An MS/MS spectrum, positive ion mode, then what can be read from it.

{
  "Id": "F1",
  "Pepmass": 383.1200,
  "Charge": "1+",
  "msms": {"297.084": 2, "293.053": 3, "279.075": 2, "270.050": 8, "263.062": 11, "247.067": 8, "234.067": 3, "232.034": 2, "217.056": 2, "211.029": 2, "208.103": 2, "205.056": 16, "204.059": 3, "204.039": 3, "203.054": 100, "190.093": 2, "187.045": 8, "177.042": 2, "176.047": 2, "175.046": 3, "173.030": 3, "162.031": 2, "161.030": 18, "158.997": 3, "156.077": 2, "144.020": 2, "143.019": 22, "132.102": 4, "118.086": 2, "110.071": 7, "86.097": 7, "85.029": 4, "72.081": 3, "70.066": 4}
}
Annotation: Fragments with one fitting formula: 86.097 C5H12N+. Formula candidates: C15H19N4O8+, score 0.27. Observed at 0.3 min.

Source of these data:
Source given for the study: environmental samples
Instrument: Q Exactive
Preparation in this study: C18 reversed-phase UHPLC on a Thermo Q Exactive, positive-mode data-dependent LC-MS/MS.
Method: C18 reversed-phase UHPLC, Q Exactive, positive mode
Project: EMP 500 Metabolomics
